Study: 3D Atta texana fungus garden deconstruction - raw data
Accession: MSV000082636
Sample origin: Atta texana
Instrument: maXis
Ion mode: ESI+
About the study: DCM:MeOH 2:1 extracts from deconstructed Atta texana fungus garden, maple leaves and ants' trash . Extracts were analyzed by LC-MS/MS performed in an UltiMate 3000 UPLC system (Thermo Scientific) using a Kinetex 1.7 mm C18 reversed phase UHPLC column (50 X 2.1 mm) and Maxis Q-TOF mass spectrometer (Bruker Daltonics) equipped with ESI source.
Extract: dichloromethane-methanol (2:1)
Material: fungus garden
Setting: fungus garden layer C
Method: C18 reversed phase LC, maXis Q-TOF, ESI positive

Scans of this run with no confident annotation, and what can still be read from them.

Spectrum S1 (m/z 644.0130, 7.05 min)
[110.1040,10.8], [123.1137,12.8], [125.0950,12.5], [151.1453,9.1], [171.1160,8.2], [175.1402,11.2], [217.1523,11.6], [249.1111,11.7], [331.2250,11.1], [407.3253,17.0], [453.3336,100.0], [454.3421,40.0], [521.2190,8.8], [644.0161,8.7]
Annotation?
Fragments with one fitting formula: 171.1160 C13H15+.

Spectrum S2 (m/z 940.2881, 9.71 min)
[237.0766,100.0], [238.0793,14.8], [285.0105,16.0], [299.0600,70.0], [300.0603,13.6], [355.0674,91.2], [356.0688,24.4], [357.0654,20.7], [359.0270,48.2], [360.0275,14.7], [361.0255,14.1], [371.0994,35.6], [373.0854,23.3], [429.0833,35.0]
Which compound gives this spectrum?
Reads as siloxane background ion.

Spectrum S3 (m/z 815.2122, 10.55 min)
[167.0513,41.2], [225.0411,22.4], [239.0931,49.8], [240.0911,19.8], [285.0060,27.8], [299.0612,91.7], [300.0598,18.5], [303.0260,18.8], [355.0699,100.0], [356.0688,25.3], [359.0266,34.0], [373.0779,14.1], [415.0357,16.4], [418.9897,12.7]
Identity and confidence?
Reads as siloxane background ion.

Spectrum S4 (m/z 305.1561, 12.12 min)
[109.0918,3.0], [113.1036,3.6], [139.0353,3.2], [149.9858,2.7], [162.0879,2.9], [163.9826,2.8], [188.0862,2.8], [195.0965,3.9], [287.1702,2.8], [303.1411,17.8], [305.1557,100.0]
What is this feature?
No annotation.
